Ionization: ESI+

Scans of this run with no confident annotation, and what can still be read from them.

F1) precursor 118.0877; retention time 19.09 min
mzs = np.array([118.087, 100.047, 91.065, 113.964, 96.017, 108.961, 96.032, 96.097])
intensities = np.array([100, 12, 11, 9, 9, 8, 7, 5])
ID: Best ion formula, uncertain: C5H12NO2+.

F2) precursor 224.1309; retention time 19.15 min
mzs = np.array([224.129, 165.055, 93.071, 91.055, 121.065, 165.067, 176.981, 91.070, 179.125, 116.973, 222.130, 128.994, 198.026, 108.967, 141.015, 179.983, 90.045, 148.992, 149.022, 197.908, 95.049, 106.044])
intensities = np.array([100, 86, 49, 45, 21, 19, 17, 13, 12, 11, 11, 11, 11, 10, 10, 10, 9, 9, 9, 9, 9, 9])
assignment = ["C12H18NO3+ (precursor)", "C9H9O3+ (loss of C3H9N)", "C7H9+ (loss of C5H9NO3)", "C7H7+ (loss of C5H11NO3)", "C8H9O+ (loss of C4H9NO2)", "", "", "", "", "", "", "", "", "", "", "", "", "", "", "", "C6H7O+ (loss of C6H11NO2)", ""]
ID: Best ion formula, uncertain: C12H18NO3+. Confidence 0.84.

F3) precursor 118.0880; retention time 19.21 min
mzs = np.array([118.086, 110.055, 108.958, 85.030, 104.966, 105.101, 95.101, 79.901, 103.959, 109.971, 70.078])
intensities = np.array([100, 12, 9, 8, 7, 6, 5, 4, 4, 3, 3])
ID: Best ion formula, uncertain: C5H12NO2+. A better scan would help confirm this.

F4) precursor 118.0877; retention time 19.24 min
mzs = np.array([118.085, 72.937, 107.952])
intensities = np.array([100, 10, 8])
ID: Best ion formula, uncertain: C5H12NO2+. A better scan would help confirm this.

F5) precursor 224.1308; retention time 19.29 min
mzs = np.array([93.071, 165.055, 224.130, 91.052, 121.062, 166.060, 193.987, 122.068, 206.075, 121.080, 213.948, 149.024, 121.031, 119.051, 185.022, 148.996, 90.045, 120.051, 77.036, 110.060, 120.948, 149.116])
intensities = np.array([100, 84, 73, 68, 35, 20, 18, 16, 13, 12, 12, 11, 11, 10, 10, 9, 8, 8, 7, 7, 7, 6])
assignment = ["C7H9+ (loss of C5H9NO3)", "C9H9O3+ (loss of C3H9N)", "C12H18NO3+ (precursor)", "C7H7+ (loss of C5H11NO3)", "", "", "", "", "", "", "", "", "", "C8H7O+ (loss of C4H11NO2)", "", "", "", "", "", "C6H8NO+ (loss of C6H10O2)", "", ""]
ID: Composition C12H18NO3+; not identified further. A better scan would help confirm this. Confidence 0.92.

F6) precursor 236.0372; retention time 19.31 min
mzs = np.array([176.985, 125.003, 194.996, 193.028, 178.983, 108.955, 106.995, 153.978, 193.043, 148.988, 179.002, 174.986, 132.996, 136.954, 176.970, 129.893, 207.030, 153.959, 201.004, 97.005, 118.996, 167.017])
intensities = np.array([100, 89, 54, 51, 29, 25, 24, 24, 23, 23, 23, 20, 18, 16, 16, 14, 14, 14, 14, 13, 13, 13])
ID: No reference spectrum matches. No formula scored well. Precursor loses HNCO to 193.028, C5H7NO3 to 106.995.

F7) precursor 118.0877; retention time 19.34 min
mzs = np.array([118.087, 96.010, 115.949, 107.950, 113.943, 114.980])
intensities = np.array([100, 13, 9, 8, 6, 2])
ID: Best ion formula, uncertain: C5H12NO2+.

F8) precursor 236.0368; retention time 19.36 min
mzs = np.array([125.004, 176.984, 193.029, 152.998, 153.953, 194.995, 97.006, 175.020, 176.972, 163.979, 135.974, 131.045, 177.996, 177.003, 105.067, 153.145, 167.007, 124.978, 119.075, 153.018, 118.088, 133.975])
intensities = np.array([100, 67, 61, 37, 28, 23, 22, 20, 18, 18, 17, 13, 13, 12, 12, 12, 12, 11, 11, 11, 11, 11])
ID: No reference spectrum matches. No formula scored well. Precursor loses HNCO to 193.029.

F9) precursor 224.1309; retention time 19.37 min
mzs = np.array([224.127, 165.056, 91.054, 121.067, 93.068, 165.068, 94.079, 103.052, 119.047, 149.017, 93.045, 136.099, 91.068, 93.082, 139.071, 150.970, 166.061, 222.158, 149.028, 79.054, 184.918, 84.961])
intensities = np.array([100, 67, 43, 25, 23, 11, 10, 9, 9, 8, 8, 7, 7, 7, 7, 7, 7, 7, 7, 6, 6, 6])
assignment = ["C12H18NO3+ (precursor)", "C9H9O3+ (loss of C3H9N)", "C7H7+ (loss of C5H11NO3)", "", "C7H9+ (loss of C5H9NO3)", "", "", "", "C8H7O+ (loss of C4H11NO2)", "", "", "", "", "", "", "", "", "", "", "C6H7+ (loss of C6H11NO3)", "", ""]
ID: Best ion formula, uncertain: C12H18NO3+. Confidence 0.84.

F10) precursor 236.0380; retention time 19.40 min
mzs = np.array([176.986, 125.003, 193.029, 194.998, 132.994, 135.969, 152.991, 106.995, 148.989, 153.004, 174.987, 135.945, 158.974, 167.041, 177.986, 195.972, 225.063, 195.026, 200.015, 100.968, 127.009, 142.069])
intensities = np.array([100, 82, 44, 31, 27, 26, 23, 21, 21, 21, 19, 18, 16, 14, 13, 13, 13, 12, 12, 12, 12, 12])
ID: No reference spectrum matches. No formula scored well. Precursor loses 2 H2O to 200.015, HNCO to 193.029, C5H7NO3 to 106.995.

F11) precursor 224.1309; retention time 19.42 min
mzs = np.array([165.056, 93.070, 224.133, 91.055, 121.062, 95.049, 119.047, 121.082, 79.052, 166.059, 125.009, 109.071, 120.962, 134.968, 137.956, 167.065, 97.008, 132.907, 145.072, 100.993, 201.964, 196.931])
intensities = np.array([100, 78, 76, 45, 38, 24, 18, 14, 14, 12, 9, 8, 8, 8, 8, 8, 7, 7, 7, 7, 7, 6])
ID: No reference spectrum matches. Formula candidates: C12H18NO3+ (40% of fragment height). Precursor loses C3H9N to 165.056.

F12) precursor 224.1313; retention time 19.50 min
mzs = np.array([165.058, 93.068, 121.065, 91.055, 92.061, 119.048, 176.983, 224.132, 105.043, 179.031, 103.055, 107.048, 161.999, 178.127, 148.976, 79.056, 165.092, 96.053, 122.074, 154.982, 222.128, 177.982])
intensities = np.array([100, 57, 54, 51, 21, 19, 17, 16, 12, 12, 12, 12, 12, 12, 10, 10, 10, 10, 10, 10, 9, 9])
assignment = ["", "C7H9+ (loss of C5H9NO3)", "C8H9O+ (loss of C4H9NO2)", "C7H7+ (loss of C5H11NO3)", "", "C8H7O+ (loss of C4H11NO2)", "", "", "", "", "C8H7+ (loss of C4H11NO3)", "C7H7O+ (loss of C5H11NO2)", "", "", "", "", "C10H13O2+ (loss of C2H5NO)", "", "", "", "", ""]
ID: Composition C12H18NO3+; not identified further. Confidence 1.00.

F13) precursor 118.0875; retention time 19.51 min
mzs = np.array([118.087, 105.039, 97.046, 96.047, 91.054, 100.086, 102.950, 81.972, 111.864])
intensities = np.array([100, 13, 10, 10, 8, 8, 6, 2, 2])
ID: Best ion formula, uncertain: C5H12NO2+.

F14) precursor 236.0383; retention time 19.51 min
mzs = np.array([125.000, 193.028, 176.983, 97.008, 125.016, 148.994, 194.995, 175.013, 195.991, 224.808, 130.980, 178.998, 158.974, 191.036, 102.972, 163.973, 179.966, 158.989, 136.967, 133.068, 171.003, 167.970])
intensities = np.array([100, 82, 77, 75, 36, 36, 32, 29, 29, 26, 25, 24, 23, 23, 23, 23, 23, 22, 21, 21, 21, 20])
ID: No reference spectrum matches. No formula scored well.

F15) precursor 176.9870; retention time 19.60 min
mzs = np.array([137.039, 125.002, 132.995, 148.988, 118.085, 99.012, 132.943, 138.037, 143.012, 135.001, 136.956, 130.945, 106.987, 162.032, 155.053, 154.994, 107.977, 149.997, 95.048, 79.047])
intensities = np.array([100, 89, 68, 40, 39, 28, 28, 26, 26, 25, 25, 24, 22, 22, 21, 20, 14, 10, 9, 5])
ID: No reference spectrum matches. No formula scored well. Precursor loses CO2 to 132.995, C2H6O to 130.945.
